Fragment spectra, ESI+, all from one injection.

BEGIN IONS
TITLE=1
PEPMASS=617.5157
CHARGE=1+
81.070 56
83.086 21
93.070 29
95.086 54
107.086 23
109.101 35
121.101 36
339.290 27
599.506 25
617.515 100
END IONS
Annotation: Best ion formula, uncertain: C39H69O5+. Confidence 0.70. It comes off at 405 s.
Peak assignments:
m/z 617.515 precursor
m/z 599.506 C39H67O4+
m/z 339.290 C21H39O3+
m/z 109.101 C8H13+
m/z 107.086 C8H11+
m/z 95.086 C7H11+
m/z 93.070 C7H9+
m/z 83.086 C6H11+
m/z 81.070 C6H9+

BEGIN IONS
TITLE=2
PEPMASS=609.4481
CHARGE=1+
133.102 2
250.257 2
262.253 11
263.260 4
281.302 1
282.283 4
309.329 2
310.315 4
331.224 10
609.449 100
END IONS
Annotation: Best ion formula, uncertain: C37H62NaO5+. Another ion of the same compound would help confirm this. It comes off at 396 s.

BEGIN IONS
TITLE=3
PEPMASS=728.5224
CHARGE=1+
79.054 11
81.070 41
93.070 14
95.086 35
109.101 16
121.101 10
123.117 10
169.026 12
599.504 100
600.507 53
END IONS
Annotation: Likely CCCCCC=CCC=CCCCCCCCC(=O)OCC(COP(=O)(O)OC)OC(=O)CCCCCCCC=CCC=CCCCCC or a close isomer (C40H71O8P, [M+NH4]+). Confidence 0.72. It comes off at 401 s.
Peak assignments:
m/z 599.504 C39H67O4+
m/z 169.026 C4H10O5P+
m/z 123.117 C9H15+
m/z 109.101 C8H13+
m/z 95.086 C7H11+
m/z 93.070 C7H9+
m/z 81.070 C6H9+
m/z 79.054 C6H7+
Candidates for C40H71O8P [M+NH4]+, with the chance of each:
CCCCCC=CCC=CCCCCCCCC(=O)OCC(COP(=O)(O)OC)OC(=O)CCCCCCCC=CCC=CCCCCC (0.72)
CCC=CCC=CCC=CCCCCCCCCCC(=O)OC(COC(=O)CCCCCCCC=CCCCCCC)COP(=O)(O)OC (0.03)
none of these (0.25)

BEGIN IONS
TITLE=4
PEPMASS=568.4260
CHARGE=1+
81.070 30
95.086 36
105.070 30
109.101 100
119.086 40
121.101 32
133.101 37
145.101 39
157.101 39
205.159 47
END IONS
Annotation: Low-mass fragments fit 157.101 C12H13+, 145.101 C11H13+, 133.101 C10H13+, 119.086 C9H11+, 109.101 C8H13+, 105.070 C8H9+, 95.086 C7H11+, 81.070 C6H9+. It comes off at 400 s.

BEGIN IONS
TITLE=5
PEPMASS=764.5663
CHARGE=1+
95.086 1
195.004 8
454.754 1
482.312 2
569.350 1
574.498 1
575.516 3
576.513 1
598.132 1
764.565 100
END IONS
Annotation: Best ion formula, uncertain: C42H79NNaO9+. A better scan would help confirm this. It comes off at 407 s.

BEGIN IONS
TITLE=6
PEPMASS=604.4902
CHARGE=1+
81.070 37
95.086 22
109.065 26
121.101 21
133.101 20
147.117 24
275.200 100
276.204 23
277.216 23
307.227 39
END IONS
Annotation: Low-mass fragments fit 147.117 C11H15+, 133.101 C10H13+, 109.065 C7H9O+, 95.086 C7H11+, 81.070 C6H9+. Formula candidates: C32H66N3O7+ (score 0.18, explains 96%). It comes off at 400 s.

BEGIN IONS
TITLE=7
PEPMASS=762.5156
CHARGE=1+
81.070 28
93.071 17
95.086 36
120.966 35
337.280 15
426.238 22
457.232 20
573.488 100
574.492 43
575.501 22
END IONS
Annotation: Low-mass fragments fit 95.086 C7H11+, 81.070 C6H9+. It comes off at 402 s.

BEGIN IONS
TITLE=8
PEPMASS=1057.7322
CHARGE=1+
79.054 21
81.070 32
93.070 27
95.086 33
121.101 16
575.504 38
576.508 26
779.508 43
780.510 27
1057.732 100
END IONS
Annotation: Low-mass fragments fit 95.086 C7H11+, 93.070 C7H9+, 81.070 C6H9+, 79.054 C6H7+. It comes off at 397 s.

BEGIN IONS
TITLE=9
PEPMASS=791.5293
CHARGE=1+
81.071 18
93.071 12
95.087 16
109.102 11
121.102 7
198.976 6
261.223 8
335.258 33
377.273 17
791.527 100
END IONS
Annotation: Low-mass fragments fit 109.102 C8H13+. It comes off at 403 s.

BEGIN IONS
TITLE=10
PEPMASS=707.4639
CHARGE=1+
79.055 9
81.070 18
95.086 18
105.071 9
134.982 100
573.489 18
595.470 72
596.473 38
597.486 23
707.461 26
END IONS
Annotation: Best ion formula, uncertain: C38H69NaO8P+. A better scan would help confirm this. Confidence 0.77. It comes off at 397 s.
Peak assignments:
m/z 707.461 precursor
m/z 597.486 C37H66NaO4+
m/z 573.489 C37H65O4+
m/z 134.982 CH5NaO4P+
m/z 95.086 C7H11+
m/z 81.070 C6H9+
m/z 79.055 C6H7+
Candidates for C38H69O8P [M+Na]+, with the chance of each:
CCC=CCC=CCC=CCCCCCCCC(=O)OC(COC(=O)CCCCCCCCCCCCCCC)COP(=O)(O)OC (0.12)
CCCC=CCC=CCCCCCCCC(=O)OC(COC(=O)CCCCCCCC=CCCCCCCCC)COP(=O)(O)OC (0.04)
CCC=CCC=CCC=CCCCCCCCCCC(=O)OC(COC(=O)CCCCCCCCCCCCC)COP(=O)(O)OC (0.04)
none of these (0.80)

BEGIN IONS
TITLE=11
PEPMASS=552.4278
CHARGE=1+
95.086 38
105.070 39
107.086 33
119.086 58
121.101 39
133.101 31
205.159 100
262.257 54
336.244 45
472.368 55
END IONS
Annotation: Low-mass fragments fit 133.101 C10H13+, 119.086 C9H11+, 107.086 C8H11+, 105.070 C8H9+, 95.086 C7H11+. It comes off at 408 s.

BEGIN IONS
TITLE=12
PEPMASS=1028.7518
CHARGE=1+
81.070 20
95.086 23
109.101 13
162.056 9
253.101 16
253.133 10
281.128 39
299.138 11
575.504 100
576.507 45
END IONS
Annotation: Low-mass fragments fit 109.101 C8H13+, 95.086 C7H11+, 81.070 C6H9+. It comes off at 401 s.

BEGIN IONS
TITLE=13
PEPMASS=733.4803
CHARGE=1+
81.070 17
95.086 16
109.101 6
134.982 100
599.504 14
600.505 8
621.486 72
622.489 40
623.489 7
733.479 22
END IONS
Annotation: Tentatively CCCCCC=CCC=CCCCCCCCC(=O)OCC(COP(=O)(O)OC)OC(=O)CCCCCCCC=CCC=CCCCCC or a related isomer (C40H71O8P, [M+Na]+). A better scan would help confirm this. Confidence 0.57. It comes off at 399 s.
Peak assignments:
m/z 733.479 precursor
m/z 134.982 CH5NaO4P+
m/z 109.101 C8H13+
m/z 95.086 C7H11+
m/z 81.070 C6H9+
Candidates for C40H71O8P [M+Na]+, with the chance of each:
CCCCCC=CCC=CCCCCCCCC(=O)OCC(COP(=O)(O)OC)OC(=O)CCCCCCCC=CCC=CCCCCC (0.57)
CCC=CCC=CCC=CCCCCCCCCCC(=O)OC(COC(=O)CCCCCCCC=CCCCCCC)COP(=O)(O)OC (0.03)
none of these (0.40)

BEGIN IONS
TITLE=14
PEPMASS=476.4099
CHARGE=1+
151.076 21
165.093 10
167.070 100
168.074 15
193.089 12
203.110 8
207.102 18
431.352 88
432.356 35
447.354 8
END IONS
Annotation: Best ion formula, uncertain: C30H54NO3+. This spectrum alone may not be enough to confirm it. Confidence 0.58. It comes off at 399 s.
Peak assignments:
m/z 431.352 C28H47O3+
m/z 207.102 C12H15O3+
m/z 167.070 C9H11O3+
m/z 151.076 C9H11O2+

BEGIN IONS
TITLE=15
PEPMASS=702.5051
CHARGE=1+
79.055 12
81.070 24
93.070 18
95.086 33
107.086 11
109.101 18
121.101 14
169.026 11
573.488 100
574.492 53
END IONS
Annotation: Best ion formula, uncertain: C38H73NO8P+. Confidence 0.68. It comes off at 398 s.
Peak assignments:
m/z 573.488 C37H65O4+
m/z 169.026 C4H10O5P+
m/z 109.101 C8H13+
m/z 107.086 C8H11+
m/z 95.086 C7H11+
m/z 93.070 C7H9+
m/z 81.070 C6H9+
m/z 79.055 C6H7+
Candidates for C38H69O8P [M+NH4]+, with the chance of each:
CCC=CCC=CCC=CCCCCCCCC(=O)OC(COC(=O)CCCCCCCCCCCCCCC)COP(=O)(O)OC (0.13)
none of these (0.87)

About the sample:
Organism or sample type: Zea mays
Instrument: Q-Exactive
Preparation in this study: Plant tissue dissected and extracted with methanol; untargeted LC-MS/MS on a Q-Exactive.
Sample metadata: treatment: untreated control; material: corn plant tissue; extract: methanol
Dataset: Corn-Bacillus Interaction V
